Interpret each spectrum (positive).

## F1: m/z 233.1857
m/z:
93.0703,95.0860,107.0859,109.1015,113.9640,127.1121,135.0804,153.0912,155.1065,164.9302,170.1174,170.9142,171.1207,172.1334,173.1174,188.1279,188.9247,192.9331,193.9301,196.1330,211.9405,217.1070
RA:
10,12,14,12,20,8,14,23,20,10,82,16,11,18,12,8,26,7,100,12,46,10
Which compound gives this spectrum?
Best ion formula, uncertain: C11H25N2O3+. This spectrum alone may not be enough to confirm it. Some main peaks are unassigned, so the spectrum may be mixed. Eluted at 2.5 min.

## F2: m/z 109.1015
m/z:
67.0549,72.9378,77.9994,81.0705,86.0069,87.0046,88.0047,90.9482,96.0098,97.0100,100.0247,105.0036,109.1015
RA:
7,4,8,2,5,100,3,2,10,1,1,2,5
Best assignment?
Ion formula C8H13+; adduct and structure open. A better scan would help confirm this. Some main peaks are unassigned, so the spectrum may be mixed. Eluted at 2.5 min.

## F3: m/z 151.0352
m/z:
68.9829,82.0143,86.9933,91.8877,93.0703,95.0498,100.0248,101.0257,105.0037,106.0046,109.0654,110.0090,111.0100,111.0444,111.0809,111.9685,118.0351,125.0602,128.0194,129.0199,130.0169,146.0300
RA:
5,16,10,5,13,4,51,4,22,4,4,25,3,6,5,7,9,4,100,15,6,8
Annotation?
Reads as magnesium adduct ion (MgC5H7N2O2+). Eluted at 2.5 min.

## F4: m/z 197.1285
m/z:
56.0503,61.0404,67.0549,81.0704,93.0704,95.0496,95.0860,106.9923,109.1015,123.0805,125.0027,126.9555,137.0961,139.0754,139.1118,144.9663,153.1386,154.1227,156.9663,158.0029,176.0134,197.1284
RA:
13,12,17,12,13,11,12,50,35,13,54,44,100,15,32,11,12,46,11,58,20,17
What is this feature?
Best ion formula, uncertain: C10H17N2O2+. Eluted at 2.6 min.
Peaks: 56.0503 C3H6N+ | 67.0549 C5H7+ | 81.0704 C6H9+ | 93.0704 C7H9+ | 95.0496 C6H7O+ | 95.0860 C7H11+ | 109.1015 C8H13+ (loss of C2H4N2O2) | 123.0805 C8H11O+ (loss of C2H6N2O) | 137.0961 C9H13O+ (loss of CH4N2O) | 139.0754 C8H11O2+ (loss of C2H6N2) | 139.1118 C9H15O+ (loss of CH2N2O) | 153.1386 C9H17N2+ (loss of CO2) | 154.1227 C9H16NO+ (loss of HNCO) | 197.1284 C10H17N2O2+ precursor

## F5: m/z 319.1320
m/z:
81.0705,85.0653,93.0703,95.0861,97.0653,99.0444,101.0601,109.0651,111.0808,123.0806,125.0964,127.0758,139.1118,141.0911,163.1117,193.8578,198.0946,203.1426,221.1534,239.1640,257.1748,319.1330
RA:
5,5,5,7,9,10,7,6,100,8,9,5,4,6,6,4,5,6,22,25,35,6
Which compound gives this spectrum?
Small ions: 163.1117 C11H15O+, 141.0911 C8H13O2+, 125.0964 C8H13O+, 123.0806 C8H11O+, 111.0808 C7H11O+, 109.0651 C7H9O+, 101.0601 C5H9O2+, 99.0444 C5H7O2+, 97.0653 C6H9O+, 95.0861 C7H11+, 93.0703 C7H9+, 85.0653 C5H9O+, 81.0705 C6H9+. Eluted at 2.6 min.

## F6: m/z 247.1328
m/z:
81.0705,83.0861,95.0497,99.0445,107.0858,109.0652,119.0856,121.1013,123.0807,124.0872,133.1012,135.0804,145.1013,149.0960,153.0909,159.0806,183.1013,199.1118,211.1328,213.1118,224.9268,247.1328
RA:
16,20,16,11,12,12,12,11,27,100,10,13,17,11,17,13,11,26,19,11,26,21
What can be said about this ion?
Best ion formula, uncertain: C15H19O3+. Eluted at 2.5 min.
Peaks: 81.0705 C6H9+ | 83.0861 C6H11+ | 95.0497 C6H7O+ | 99.0445 C5H7O2+ | 107.0858 C8H11+ | 109.0652 C7H9O+ | 119.0856 C9H11+ | 121.1013 C9H13+ | 123.0807 C8H11O+ | 133.1012 C10H13+ | 135.0804 C9H11O+ | 145.1013 C11H13+ | 149.0960 C10H13O+ (loss of C5H6O2) | 153.0909 C9H13O2+ (loss of C6H6O) | 159.0806 C11H11O+ (loss of C4H8O2) | 183.1013 C10H15O3+ (loss of C5H4) | 199.1118 C14H15O+ (loss of CH4O2) | 247.1328 C15H19O3+ precursor

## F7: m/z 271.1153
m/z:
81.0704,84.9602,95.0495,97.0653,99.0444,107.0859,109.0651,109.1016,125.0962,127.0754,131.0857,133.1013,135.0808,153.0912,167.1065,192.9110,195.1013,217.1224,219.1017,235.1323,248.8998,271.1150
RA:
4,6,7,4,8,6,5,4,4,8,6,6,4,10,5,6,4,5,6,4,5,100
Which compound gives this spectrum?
Best ion formula, uncertain: C11H20NaO6+. Eluted at 2.6 min.
Peaks: 81.0704 C6H9+ | 95.0495 C6H7O+ | 97.0653 C6H9O+ | 99.0444 C5H7O2+ | 107.0859 C8H11+ | 109.0651 C7H9O+ | 109.1016 C8H13+ | 125.0962 C8H13O+ | 127.0754 C7H11O2+ | 131.0857 C10H11+ | 133.1013 C10H13+ | 135.0808 C9H11O+ | 153.0912 C9H13O2+ | 167.1065 C10H15O2+ | 195.1013 C11H15O3+ (loss of H5NaO3) | 271.1150 C11H20NaO6+ precursor

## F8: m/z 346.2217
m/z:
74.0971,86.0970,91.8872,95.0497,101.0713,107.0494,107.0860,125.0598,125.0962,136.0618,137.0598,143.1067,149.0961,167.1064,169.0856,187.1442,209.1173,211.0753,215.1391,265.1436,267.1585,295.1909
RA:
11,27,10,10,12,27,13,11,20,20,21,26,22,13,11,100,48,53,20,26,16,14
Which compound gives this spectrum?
Best ion formula, uncertain: C17H32NO6+. A better scan would help confirm this. Eluted at 2.5 min.

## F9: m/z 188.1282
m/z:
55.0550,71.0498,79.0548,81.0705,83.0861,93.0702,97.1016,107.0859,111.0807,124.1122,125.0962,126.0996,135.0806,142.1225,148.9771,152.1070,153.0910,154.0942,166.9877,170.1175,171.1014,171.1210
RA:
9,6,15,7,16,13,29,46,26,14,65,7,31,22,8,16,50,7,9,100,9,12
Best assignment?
Tentatively 9-amino-9-oxononanoic acid, NC(=O)CCCCCCCC(=O)O (C9H17NO3, [M+H]+). Eluted at 2.5 min.
Peaks: 55.0550 C4H7+ | 71.0498 C4H7O+ | 79.0548 C6H7+ | 81.0705 C6H9+ | 83.0861 C6H11+ | 93.0702 C7H9+ (loss of C2H9NO3) | 97.1016 C7H13+ (loss of C2H5NO3) | 107.0859 C8H11+ (loss of CH7NO3) | 111.0807 C7H11O+ (loss of C2H7NO2) | 124.1122 C8H14N+ (loss of CH2O2 + H2O) | 125.0962 C8H13O+ (loss of CH5NO2) | 135.0806 C9H11O+ (loss of 2 H2O + NH3) | 142.1225 C8H16NO+ (loss of CH2O2) | 152.1070 C9H14NO+ (loss of 2 H2O) | 153.0910 C9H13O2+ (loss of H2O + NH3) | 170.1175 C9H16NO2+ (loss of H2O) | 171.1014 C9H15O3+ (loss of NH3)
Chance of each structure for C9H17NO3 [M+H]+: 9-amino-9-oxononanoic acid, NC(=O)CCCCCCCC(=O)O 51% | 8-amino-7-oxononanoic acid, CC(N)C(=O)CCCCCC(=O)O 7% | 8-amino-2-methyl-8-oxooctanoic acid, CC(CCCCCC(N)=O)C(=O)O 5% | not listed 37%

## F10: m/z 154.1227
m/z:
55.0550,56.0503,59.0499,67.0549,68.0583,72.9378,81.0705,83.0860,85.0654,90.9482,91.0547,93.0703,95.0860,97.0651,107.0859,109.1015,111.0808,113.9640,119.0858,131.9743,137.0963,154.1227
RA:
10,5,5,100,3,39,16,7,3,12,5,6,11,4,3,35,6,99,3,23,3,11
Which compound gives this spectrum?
Ion formula C9H16NO+; adduct and structure open. Eluted at 2.6 min.

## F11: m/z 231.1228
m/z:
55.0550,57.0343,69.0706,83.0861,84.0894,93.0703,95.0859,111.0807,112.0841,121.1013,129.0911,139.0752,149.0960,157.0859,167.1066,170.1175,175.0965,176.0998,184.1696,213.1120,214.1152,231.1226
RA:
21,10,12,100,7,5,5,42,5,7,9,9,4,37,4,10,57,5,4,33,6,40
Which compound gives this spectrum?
C11H19O5+; most likely C11H18O5 as [M+H]+. No structure assigned. Eluted at 2.6 min.
Peaks: 55.0550 C4H7+ | 57.0343 C3H5O+ | 69.0706 C5H9+ | 83.0861 C6H11+ | 93.0703 C7H9+ | 95.0859 C7H11+ | 111.0807 C7H11O+ | 121.1013 C9H13+ | 129.0911 C7H13O2+ | 139.0752 C8H11O2+ (loss of C3H8O3) | 157.0859 C8H13O3+ (loss of C3H6O2) | 167.1066 C10H15O2+ (loss of CH2O2 + H2O) | 175.0965 C8H15O4+ (loss of C3H4O) | 213.1120 C11H17O4+ (loss of H2O) | 231.1226 C11H19O5+ precursor
Chance of each structure for C11H18O5 [M+H]+: 8-(oxiran-2-ylmethoxy)-8-oxooctanoic acid, O=C(O)CCCCCCC(=O)OCC1CO1 28% | not listed 72%

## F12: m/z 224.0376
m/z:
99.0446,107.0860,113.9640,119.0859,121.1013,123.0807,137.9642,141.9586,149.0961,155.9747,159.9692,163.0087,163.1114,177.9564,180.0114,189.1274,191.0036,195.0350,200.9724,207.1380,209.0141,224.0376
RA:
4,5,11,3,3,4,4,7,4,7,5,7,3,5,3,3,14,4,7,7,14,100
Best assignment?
C10H10NO3S+; most likely C10H9NO3S as [M+H]+. No structure assigned. Eluted at 2.7 min.

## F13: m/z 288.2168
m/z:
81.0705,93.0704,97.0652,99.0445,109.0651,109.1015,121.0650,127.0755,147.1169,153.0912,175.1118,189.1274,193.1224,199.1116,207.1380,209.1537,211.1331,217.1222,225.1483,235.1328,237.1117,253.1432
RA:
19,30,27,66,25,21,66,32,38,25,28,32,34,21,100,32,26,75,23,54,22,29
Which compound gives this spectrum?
Best ion formula, uncertain: C15H30NO4+. A better scan would help confirm this. Eluted at 2.6 min.
Peaks: 81.0705 C6H9+ | 93.0704 C7H9+ | 97.0652 C6H9O+ | 99.0445 C5H7O2+ | 109.0651 C7H9O+ | 109.1015 C8H13+ | 121.0650 C8H9O+ | 127.0755 C7H11O2+ | 147.1169 C11H15+ | 153.0912 C9H13O2+ | 175.1118 C12H15O+ | 189.1274 C13H17O+ (loss of C2H13NO3) | 193.1224 C12H17O2+ (loss of C3H13NO2) | 207.1380 C13H19O2+ (loss of C2H11NO2) | 209.1537 C13H21O2+ (loss of C2H9NO2) | 211.1331 C12H19O3+ (loss of C3H11NO) | 225.1483 C13H21O3+ (loss of C2H9NO)

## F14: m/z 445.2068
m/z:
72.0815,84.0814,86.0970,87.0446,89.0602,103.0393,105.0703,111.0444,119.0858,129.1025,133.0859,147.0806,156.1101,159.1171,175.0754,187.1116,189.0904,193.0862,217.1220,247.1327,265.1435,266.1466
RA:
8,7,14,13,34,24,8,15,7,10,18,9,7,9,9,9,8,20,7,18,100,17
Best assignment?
Precursor loses C6H12O6 to 265.1435. Small ions: 159.1171 C12H15+, 133.0859 C6H13O3+, 129.1025 C6H13N2O+, 119.0858 C9H11+, 111.0444 C6H7O2+, 105.0703 C8H9+, 103.0393 C4H7O3+, 89.0602 C4H9O2+, 87.0446 C4H7O2+, 86.0970 C5H12N+, 84.0814 C5H10N+. Eluted at 2.5 min.

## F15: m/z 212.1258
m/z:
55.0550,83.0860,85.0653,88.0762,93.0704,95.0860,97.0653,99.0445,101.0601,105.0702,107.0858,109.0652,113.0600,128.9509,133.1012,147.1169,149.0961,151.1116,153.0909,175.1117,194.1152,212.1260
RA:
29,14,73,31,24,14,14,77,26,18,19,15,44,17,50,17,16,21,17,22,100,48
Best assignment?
Precursor loses H2O to 194.1152. Small ions: 101.0601 C5H9O2+, 88.0762 C4H10NO+, 85.0653 C5H9O+, 83.0860 C6H11+. Ranked ion formulas (unconfirmed): C9H19NNaO3+, score 0.24. Eluted at 2.6 min.

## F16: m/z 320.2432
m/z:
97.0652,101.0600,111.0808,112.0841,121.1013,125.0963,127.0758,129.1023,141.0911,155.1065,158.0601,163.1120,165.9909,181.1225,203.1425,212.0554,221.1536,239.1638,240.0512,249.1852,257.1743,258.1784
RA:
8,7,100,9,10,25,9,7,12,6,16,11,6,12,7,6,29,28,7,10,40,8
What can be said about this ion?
C16H34NO5+; most likely C16H30O5 as [M+NH4]+. No structure assigned. Eluted at 2.5 min.
Peaks: 97.0652 C6H9O+ | 101.0600 C5H9O2+ | 111.0808 C7H11O+ | 121.1013 C9H13+ | 125.0963 C8H13O+ | 127.0758 C7H11O2+ | 141.0911 C8H13O2+ | 155.1065 C9H15O2+ | 163.1120 C11H15O+ | 221.1536 C14H21O2+ (loss of C2H13NO3) | 239.1638 C14H23O3+ (loss of C2H11NO2) | 249.1852 C16H25O2+ (loss of H9NO3)

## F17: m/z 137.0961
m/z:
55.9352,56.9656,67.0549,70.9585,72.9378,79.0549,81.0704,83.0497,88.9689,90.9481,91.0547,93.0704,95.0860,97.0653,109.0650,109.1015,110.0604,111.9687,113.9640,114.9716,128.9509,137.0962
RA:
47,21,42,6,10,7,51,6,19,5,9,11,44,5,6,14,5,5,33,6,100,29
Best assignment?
C9H13O+; most likely C9H12O as [M+H]+. No structure assigned. Some main peaks are unassigned, so the spectrum may be mixed. Eluted at 2.6 min.

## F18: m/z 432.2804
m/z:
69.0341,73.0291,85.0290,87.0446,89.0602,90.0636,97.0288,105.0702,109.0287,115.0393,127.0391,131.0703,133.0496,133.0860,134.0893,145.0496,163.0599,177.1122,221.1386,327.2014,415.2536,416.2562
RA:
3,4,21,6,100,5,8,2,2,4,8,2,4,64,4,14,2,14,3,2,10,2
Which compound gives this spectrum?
[M+NH4]+ of C18H38O10, probably Nonaethylene glycol, OCCOCCOCCOCCOCCOCCOCCOCCOCCO. Class: Organooxygen compounds. Eluted at 2.5 min.
Peaks: 73.0291 C3H5O2+ | 85.0290 C4H5O2+ | 87.0446 C4H7O2+ | 89.0602 C4H9O2+ (piece *CCOCCO) | 97.0288 C5H5O2+ | 127.0391 C6H7O3+ | 133.0860 C6H13O3+ (piece *CCOCCOCCO) | 145.0496 C6H9O4+ | 177.1122 C8H17O4+ (piece *CCOCCOCCOCCO) | 415.2536 C18H39O10+ (loss of NH3)
Chance of each structure for C18H38O10 [M+NH4]+: Nonaethylene glycol, OCCOCCOCCOCCOCCOCCOCCOCCOCCO 85% | not listed 15%

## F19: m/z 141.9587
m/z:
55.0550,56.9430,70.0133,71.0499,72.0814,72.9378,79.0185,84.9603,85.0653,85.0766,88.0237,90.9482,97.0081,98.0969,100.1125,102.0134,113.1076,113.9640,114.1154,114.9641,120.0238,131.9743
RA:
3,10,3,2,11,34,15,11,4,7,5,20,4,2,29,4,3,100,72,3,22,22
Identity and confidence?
Likely inorganic or metal-containing ion. Eluted at 2.5 min.

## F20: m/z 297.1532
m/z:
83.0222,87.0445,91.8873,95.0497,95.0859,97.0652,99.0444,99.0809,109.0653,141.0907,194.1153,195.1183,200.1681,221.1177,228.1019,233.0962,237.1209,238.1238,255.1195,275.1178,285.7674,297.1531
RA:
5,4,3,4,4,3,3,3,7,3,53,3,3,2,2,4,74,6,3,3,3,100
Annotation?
Small ions: 109.0653 C7H9O+, 95.0859 C7H11+, 95.0497 C6H7O+, 87.0445 C4H7O2+. Eluted at 2.6 min.

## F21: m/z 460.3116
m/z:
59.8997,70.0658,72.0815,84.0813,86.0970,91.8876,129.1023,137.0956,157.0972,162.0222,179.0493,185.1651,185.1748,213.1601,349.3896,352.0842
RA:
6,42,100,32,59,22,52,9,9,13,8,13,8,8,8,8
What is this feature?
Small ions: 157.0972 C7H13N2O2+, 129.1023 C6H13N2O+, 86.0970 C5H12N+, 84.0813 C5H10N+. Eluted at 2.5 min.

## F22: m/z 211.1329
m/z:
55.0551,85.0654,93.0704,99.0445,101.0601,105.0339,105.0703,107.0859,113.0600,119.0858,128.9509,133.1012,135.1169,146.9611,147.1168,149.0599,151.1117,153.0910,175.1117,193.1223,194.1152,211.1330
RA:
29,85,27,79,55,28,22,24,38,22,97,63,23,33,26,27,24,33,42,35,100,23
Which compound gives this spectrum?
C12H19O3+; most likely C12H18O3 as [M+H]+. No structure assigned. Eluted at 2.7 min.
Peaks: 55.0551 C4H7+ | 85.0654 C5H9O+ | 93.0704 C7H9+ | 99.0445 C5H7O2+ | 101.0601 C5H9O2+ | 105.0339 C7H5O+ | 105.0703 C8H9+ | 107.0859 C8H11+ | 113.0600 C6H9O2+ (loss of C6H10O) | 119.0858 C9H11+ (loss of C3H8O3) | 133.1012 C10H13+ (loss of C2H6O3) | 135.1169 C10H15+ (loss of C2H4O3) | 147.1168 C11H15+ (loss of CH2O2 + H2O) | 149.0599 C9H9O2+ (loss of C3H10O) | 151.1117 C10H15O+ (loss of C2H4O2) | 153.0910 C9H13O2+ (loss of C3H6O) | 175.1117 C12H15O+ (loss of 2 H2O) | 193.1223 C12H17O2+ (loss of H2O) | 211.1330 C12H19O3+ precursor

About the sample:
Sample origin: Homo sapiens
MS platform: Q Exactive
Study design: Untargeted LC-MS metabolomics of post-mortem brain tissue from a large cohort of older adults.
Sample: material: brain tissue
Dataset: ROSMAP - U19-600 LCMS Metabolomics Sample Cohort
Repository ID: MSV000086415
